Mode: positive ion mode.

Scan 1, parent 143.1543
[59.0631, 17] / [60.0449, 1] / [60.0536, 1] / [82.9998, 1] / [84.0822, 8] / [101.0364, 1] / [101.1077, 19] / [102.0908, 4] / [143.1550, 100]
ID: C8H19N2+; most likely C8H18N2 as [M+H]+. No structure assigned. Retention time: 2.9 min.

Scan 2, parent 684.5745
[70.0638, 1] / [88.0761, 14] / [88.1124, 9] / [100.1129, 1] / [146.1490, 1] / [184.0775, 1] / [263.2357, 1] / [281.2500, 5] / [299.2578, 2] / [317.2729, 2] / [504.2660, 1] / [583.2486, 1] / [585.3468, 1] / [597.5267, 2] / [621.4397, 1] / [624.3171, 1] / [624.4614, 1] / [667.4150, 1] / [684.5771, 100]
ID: Small ions: 88.1124 C5H14N+, 88.0761 C4H10NO+. No confident formula. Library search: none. Retention time: 2.9 min.

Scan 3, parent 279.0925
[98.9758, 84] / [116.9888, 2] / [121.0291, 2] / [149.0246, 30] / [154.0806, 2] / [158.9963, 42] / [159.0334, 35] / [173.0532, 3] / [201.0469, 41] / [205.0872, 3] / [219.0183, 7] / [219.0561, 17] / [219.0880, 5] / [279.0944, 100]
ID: The ion is C18H16OP+. Much of the strong signal is not assigned to this ion. Retention time: 2.9 min.

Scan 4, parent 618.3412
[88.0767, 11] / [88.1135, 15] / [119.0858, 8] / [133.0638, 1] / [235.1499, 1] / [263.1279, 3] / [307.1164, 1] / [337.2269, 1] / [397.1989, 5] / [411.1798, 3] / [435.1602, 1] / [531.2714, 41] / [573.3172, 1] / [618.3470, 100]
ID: Small ions: 119.0858 C9H11+, 88.0767 C4H10NO+. No confident formula. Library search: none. Retention time: 3.0 min.

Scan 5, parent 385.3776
[59.0639, 4] / [88.1098, 3] / [135.1155, 2] / [324.3249, 100] = C21H42NO+ / [325.1763, 2] / [385.3792, 29] = C23H49N2O2+ precursor
ID: C23H49N2O2+; most likely C23H48N2O2 as [M+H]+. No structure assigned. This scan alone may not settle the call. Retention time: 2.9 min.
Possible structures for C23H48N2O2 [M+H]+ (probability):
N,N-dimethyl-3-(octadecanoylamino)propan-1-amine oxide, CCCCCCCCCCCCCCCCCC(=O)NCCC[N+](C)(C)[O-] 24%
N-[2-(2-hydroxyethylamino)ethyl]nonadecanamide, CCCCCCCCCCCCCCCCCCC(=O)NCCNCCO 6%
CC(C)CCCCCCCCCCCCCCC(=O)NCCC[N+](C)(C)[O-] 5%
N-[3-(2-hydroxyethylamino)propyl]octadecanamide, CCCCCCCCCCCCCCCCCC(=O)NCCCNCCO 3%
something else 62%

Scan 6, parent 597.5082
[59.0646, 5] / [95.0819, 4] / [97.1018, 4] = C7H13+ / [100.1132, 5] / [123.1185, 3] / [161.1355, 3] / [171.1017, 4] = C9H15O3+ / [175.1492, 3] / [179.1454, 5] / [207.1713, 5] / [225.1834, 3] / [245.2243, 8] / [263.2388, 17] = C18H31O+ / [281.2483, 78] = C18H33O2+ / [299.2572, 22] = C18H35O3+ / [307.2548, 3] / [317.2699, 35] = C18H37O4+ / [318.2115, 4] / [319.2199, 5] / [391.3912, 3] / [403.2019, 6] / [419.3473, 3] / [421.3702, 4] = C27H49O3+ / [437.3848, 5] / [446.3878, 6] / [455.1330, 18] / [526.4768, 7] / [537.2830, 9] / [544.4714, 23] / [561.4728, 8] / [561.4951, 19] / [562.4888, 100] / [579.4310, 4] / [579.4971, 85] = C36H67O5+ / [580.4960, 25] / [597.5155, 74] = C36H69O6+ precursor
ID: Ion formula probably C36H69O6+. Retention time: 2.9 min.

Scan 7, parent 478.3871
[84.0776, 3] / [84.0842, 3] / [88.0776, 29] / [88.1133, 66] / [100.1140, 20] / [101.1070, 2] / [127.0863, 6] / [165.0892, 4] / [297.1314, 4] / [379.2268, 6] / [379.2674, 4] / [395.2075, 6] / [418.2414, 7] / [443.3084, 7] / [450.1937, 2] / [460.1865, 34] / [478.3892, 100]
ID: Ion formula probably C29H52NO4+. Retention time: 2.9 min.

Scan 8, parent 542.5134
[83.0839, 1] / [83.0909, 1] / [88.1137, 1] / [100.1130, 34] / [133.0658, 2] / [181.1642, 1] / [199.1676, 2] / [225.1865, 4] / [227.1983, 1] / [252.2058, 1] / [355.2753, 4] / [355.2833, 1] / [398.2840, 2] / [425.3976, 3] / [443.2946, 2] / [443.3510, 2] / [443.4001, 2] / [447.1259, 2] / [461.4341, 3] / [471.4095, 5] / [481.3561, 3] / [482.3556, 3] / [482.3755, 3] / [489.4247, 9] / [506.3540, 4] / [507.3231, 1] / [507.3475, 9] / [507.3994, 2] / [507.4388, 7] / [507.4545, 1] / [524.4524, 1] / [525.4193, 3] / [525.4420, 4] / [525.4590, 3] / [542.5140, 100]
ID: Ion formula probably C33H68NO4+. Retention time: 3.0 min.

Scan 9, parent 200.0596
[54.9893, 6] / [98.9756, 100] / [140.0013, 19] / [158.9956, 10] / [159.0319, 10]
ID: Reads as calcium adduct ion (CaC7H14NO3+). Retention time: 3.0 min.

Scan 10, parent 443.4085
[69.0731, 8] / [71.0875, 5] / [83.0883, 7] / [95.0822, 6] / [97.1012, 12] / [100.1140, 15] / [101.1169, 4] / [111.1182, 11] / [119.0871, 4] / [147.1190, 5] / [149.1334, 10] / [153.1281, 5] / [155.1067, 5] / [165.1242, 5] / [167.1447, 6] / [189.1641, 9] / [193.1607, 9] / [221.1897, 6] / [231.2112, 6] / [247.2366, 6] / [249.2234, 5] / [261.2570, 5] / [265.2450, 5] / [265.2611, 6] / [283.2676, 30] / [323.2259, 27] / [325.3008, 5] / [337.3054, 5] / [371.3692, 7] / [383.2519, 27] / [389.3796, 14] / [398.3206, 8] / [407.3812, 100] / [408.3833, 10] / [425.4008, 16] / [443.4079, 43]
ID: Ion formula probably C27H55O4+. Retention time: 3.0 min.

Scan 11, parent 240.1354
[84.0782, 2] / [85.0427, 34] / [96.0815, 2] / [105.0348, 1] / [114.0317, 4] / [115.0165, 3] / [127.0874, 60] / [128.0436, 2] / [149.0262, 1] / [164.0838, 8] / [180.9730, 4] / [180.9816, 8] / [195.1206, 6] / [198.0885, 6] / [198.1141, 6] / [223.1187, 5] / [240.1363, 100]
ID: Neutral losses: C3H6 to 198.0885. Small ions: 127.0874 C6H11N2O+. No confident formula. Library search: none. Retention time: 2.9 min.

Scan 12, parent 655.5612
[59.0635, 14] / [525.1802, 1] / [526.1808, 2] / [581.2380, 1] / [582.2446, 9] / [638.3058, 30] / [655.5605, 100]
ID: The ion is C38H75N2O6+. Another ion of the same compound would help confirm this. Retention time: 2.9 min.

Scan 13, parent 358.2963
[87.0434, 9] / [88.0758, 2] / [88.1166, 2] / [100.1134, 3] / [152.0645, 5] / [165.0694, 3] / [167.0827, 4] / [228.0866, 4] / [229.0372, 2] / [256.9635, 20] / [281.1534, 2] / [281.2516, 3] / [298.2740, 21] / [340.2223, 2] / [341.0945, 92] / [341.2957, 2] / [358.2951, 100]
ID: Ion formula probably C20H40NO4+. Retention time: 2.8 min.

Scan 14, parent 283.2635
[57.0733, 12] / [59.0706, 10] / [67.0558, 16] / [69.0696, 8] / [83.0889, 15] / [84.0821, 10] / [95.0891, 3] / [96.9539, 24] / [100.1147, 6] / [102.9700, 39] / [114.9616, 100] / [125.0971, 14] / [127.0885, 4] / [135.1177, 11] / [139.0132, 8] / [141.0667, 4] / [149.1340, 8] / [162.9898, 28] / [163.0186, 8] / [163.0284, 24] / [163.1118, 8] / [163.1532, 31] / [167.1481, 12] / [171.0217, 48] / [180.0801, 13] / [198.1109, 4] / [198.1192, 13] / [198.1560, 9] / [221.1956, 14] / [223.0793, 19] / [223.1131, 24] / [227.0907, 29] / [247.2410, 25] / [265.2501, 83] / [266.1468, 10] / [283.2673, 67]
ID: Small ions: 125.0971 C8H13O+, 69.0696 C5H9+. No confident formula. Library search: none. Retention time: 3.0 min.

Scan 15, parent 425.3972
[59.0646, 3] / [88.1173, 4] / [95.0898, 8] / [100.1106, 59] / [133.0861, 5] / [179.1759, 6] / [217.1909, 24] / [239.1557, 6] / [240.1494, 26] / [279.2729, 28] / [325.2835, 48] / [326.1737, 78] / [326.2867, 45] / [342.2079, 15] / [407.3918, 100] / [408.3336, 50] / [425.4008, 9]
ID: Ion formula probably C27H53O3+. Retention time: 3.0 min.

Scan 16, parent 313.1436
[91.0550, 81] = C7H7+ / [100.1105, 3] / [149.0229, 100] = C8H5O3+ / [205.0789, 6] / [205.0920, 10] / [226.1507, 8] / [239.0684, 6] / [271.9379, 7] / [313.1448, 60] = C19H21O4+ precursor
ID: [M+H]+ of C19H20O4; probably Benzyl butyl phthalate, CCCCOC(=O)c1ccccc1C(=O)OCc1ccccc1 or a near isomer. Retention time: 3.0 min.
Possible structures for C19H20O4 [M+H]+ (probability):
Benzyl butyl phthalate, CCCCOC(=O)c1ccccc1C(=O)OCc1ccccc1 44%
something else 56%

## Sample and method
Sample origin: Homo sapiens
Sample metadata: clinical group: healthy control; material: plasma; method: reversed-phase LC-MS, positive mode, QTOF; treatment: rest
Dataset: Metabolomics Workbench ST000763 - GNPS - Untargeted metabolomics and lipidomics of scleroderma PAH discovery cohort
